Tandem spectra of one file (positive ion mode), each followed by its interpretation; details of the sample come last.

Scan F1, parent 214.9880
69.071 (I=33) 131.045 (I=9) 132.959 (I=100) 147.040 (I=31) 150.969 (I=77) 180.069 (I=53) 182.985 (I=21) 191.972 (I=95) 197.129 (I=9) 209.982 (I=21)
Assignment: Reads as inorganic or metal-containing ion. Observed at 10.1 min.

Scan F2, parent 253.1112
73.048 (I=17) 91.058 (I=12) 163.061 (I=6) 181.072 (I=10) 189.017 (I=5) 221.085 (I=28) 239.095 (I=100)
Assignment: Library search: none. Ranked ion formulas (unconfirmed): C10H21O5S+ 0.27. Losses from the precursor: CH4O to 221.085, C6H10O5 to 91.058, C6H12O6 to 73.048. Small ions: 163.061 C6H11O5+. Observed at 10.1 min.

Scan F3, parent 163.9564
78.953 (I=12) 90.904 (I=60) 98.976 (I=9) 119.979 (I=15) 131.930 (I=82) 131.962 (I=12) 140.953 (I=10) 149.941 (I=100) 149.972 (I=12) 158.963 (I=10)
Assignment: Reads as inorganic or metal-containing ion. Observed at 10.1 min.

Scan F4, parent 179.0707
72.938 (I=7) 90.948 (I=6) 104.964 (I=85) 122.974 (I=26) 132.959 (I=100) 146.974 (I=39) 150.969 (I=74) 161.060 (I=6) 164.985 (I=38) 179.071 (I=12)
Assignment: Tentative composition C10H11O3+. This spectrum alone may not be enough to confirm it. Much of the strong signal is not assigned to this ion. Observed at 10.1 min.

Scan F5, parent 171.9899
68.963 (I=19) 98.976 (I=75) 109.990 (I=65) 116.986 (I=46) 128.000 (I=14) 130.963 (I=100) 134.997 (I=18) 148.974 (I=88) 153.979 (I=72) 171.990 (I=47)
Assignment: Reads as inorganic or metal-containing ion. Observed at 10.3 min.

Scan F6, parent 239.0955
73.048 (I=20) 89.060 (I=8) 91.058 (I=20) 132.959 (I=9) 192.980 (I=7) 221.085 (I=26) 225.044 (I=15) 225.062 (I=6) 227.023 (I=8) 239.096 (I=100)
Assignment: Reads as siloxane background ion. Observed at 10.5 min.

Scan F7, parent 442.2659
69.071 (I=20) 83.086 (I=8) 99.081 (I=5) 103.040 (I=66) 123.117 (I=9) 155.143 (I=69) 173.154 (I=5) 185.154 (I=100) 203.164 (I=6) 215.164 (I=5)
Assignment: Ion C19H40NO10+, likely [M+NH4]+ of C19H36O10; structure open. Observed at 10.5 min.
Assigned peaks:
  215.164: C12H23O3+
  185.154: C11H21O2+
  173.154: C10H21O2+
  155.143: C10H19O+
  123.117: C9H15+
  103.040: C4H7O3+
  99.081: C6H11O+
  83.086: C6H11+
  69.071: C5H9+

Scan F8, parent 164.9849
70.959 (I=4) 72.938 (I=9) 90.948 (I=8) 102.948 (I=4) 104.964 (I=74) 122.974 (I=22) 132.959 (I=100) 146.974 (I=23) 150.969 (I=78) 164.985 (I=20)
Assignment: Reads as inorganic or metal-containing ion. Observed at 10.1 min.

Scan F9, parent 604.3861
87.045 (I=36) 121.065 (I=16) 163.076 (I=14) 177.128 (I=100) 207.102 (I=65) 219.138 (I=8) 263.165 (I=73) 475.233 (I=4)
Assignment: Likely Cc1cc(CCC(=O)OCCOCCOCCOC(=O)CCc2cc(C)c(O)c(C(C)(C)C)c2)cc(C(C)(C)C)c1O (C34H50O8, [M+NH4]+). Likely class: Benzene and substituted derivatives. Observed at 10.5 min.
Assigned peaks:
  475.233: C26H35O8+
  263.165: C16H23O3+ from *CCOC(=O)CCc1cc(C)c(O)c(C(C)(C)C)c1
  219.138: C14H19O2+ from *C(=O)CCc1cc(C)c(O)c(C(C)(C)C)c1
  207.102: C12H15O3+
  177.128: C12H17O+ from *Cc1cc(C)c(O)c(C(C)(C)C)c1
  163.076: C10H11O2+
  121.065: C8H9O+
  87.045: C4H7O2+
Ranked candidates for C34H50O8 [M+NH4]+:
  Cc1cc(CCC(=O)OCCOCCOCCOC(=O)CCc2cc(C)c(O)c(C(C)(C)C)c2)cc(C(C)(C)C)c1O, p=73%
  none of these, p=27%

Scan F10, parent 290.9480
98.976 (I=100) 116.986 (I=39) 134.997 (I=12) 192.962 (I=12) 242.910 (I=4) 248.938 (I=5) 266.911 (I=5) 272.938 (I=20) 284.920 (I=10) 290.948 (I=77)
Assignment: Reads as inorganic or metal-containing ion. Observed at 10.3 min.

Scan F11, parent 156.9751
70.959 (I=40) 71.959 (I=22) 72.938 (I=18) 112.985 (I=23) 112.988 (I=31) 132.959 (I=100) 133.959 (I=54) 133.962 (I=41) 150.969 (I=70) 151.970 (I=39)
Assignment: Reads as inorganic or metal-containing ion. Observed at 10.1 min.

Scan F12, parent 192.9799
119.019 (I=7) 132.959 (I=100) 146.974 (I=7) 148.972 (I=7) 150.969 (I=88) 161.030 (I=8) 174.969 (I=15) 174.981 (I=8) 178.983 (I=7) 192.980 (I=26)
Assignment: Reads as iron adduct ion (FeC4H9O5+). Observed at 10.1 min.

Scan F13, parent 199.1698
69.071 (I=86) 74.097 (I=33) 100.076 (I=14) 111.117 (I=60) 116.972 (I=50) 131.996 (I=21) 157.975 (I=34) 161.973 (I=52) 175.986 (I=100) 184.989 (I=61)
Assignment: Ion formula C12H23O2+; adduct and structure open. Much of the strong signal is not assigned to this ion. Observed at 10.1 min.

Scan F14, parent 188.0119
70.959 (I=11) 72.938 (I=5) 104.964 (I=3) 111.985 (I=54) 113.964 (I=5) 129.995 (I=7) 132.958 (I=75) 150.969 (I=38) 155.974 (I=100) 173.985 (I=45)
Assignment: Reads as inorganic or metal-containing ion. Observed at 10.5 min.

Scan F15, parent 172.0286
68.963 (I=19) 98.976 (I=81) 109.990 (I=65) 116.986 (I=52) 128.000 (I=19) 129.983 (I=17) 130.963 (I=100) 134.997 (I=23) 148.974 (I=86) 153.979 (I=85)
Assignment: Reads as inorganic or metal-containing ion. Observed at 10.1 min.

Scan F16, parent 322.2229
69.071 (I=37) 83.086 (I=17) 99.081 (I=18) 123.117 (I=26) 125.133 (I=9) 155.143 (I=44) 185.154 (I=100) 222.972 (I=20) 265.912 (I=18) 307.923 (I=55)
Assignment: Ion C15H32NO6+, likely [M+NH4]+ of C15H28O6; structure open. Observed at 10.3 min.
Assigned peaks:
  185.154: C11H21O2+
  155.143: C10H19O+
  125.133: C9H17+
  123.117: C9H15+
  99.081: C6H11O+
  83.086: C6H11+
  69.071: C5H9+
Ranked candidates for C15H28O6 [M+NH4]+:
  9-(acetyloxymethoxy)nonoxymethyl acetate, CC(=O)OCOCCCCCCCCCOCOC(C)=O, p=14%
  none of these, p=86%

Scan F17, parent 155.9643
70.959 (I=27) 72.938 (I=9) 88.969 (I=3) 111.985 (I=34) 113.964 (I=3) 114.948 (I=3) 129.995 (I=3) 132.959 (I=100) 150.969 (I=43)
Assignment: Reads as inorganic or metal-containing ion. Observed at 10.5 min.

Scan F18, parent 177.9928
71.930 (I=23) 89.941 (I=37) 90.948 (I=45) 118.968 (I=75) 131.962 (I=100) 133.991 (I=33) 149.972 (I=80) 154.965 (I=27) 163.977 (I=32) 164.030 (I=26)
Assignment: Reads as inorganic or metal-containing ion. Observed at 10.0 min.

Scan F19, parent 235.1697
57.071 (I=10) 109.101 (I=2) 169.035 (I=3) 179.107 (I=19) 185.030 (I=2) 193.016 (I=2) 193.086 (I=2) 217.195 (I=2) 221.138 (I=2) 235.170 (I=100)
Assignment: Ion C15H23O2+, likely [M+H]+ of C15H22O2; structure open. Observed at 10.1 min.
Assigned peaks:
  235.170: C15H23O2+ (precursor)
  179.107: C11H15O2+ (C4H8 lost)
  109.101: C8H13+
  57.071: C4H9+
Ranked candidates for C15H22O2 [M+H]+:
  3,5-Ditert-butyl-4-hydroxybenzaldehyde, CC(C)(C)c1cc(C=O)cc(C(C)(C)C)c1O, p=39%
  3,5-Di-tert-butylsalicylaldehyde, CC(C)(C)c1cc(C=O)c(O)c(C(C)(C)C)c1, p=6%
  none of these, p=55%

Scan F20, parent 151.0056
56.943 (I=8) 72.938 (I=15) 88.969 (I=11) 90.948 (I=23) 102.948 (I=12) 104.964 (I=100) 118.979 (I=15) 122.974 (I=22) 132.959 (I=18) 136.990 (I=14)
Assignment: Reads as inorganic or metal-containing ion. Observed at 10.3 min.

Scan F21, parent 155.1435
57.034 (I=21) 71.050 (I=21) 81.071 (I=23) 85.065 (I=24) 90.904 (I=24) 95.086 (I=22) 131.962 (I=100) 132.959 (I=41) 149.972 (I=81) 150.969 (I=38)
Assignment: Ion C10H19O+, likely [M+H]+ of C10H18O; structure open. Much of the strong signal is not assigned to this ion. Observed at 10.2 min.

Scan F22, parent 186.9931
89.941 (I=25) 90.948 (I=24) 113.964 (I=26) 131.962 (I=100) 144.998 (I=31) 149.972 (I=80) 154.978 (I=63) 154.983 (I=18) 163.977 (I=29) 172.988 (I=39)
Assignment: Reads as inorganic or metal-containing ion. Observed at 10.0 min.

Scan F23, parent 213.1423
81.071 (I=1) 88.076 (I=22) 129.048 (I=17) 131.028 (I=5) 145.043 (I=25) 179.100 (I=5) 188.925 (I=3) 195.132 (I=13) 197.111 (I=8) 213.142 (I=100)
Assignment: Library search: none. Formula: undetermined. Losses from the precursor: H2O to 195.132. Small ions: 81.071 C6H9+. Observed at 10.6 min.

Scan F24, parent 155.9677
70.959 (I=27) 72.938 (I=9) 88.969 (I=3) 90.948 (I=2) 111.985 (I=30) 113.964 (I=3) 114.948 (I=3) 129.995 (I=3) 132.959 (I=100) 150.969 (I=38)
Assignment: Reads as inorganic or metal-containing ion. Observed at 10.5 min.

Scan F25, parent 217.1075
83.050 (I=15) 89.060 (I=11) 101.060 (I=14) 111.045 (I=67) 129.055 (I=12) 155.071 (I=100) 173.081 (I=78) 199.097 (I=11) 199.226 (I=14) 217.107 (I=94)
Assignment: [M+H]+ of C10H16O5; best candidate, uncertain: Lactone G (AA-DEG), O=C1CCCCC(=O)OCCOCCO1. Observed at 10.0 min.
Assigned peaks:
  217.107: C10H17O5+ (precursor)
  199.097: C10H15O4+ (H2O lost)
  173.081: C8H13O4+ (C2H4O lost)
  155.071: C8H11O3+ (C2H6O2 lost)
  129.055: C6H9O3+ (C4H8O2 lost)
  111.045: C6H7O2+
  101.060: C5H9O2+
  89.060: C4H9O2+
  83.050: C5H7O+
Ranked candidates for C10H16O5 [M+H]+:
  Lactone G (AA-DEG), O=C1CCCCC(=O)OCCOCCO1, p=61%
  none of these, p=39%

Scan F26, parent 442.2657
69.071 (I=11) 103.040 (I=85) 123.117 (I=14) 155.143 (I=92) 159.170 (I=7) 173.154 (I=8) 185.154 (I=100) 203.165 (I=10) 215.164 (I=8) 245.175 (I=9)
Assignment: Ion C19H40NO10+, likely [M+NH4]+ of C19H36O10; structure open. Observed at 10.2 min.
Assigned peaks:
  245.175: C13H25O4+
  203.165: C11H23O3+
  185.154: C11H21O2+
  173.154: C10H21O2+
  155.143: C10H19O+
  123.117: C9H15+
  103.040: C4H7O3+
  69.071: C5H9+

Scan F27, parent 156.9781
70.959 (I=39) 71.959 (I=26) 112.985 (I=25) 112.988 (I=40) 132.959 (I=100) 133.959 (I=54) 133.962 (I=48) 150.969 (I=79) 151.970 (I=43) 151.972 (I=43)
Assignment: Reads as inorganic or metal-containing ion. Observed at 10.4 min.

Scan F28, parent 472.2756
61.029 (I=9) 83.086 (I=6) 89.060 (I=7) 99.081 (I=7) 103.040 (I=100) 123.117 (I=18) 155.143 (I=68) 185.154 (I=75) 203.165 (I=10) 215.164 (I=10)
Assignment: Ion C20H42NO11+, likely [M+NH4]+ of C20H38O11; structure open. Observed at 10.6 min.
Assigned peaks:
  215.164: C12H23O3+
  203.165: C11H23O3+
  185.154: C11H21O2+
  155.143: C10H19O+
  123.117: C9H15+
  103.040: C4H7O3+
  99.081: C6H11O+
  89.060: C4H9O2+
  83.086: C6H11+
  61.029: C2H5O2+

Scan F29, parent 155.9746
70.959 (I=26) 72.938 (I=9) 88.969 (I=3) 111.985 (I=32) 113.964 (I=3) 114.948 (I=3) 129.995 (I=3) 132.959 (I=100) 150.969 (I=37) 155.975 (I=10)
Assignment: Reads as inorganic or metal-containing ion. Observed at 10.6 min.

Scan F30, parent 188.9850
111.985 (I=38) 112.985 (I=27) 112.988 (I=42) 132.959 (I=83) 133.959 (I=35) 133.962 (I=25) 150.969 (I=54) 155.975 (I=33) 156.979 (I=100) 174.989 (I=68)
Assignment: Reads as inorganic or metal-containing ion. Observed at 10.4 min.

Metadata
Mass spectrometer: Q Exactive
Run type: blank
Data set: Tiny Earth JGI strains Batch 1
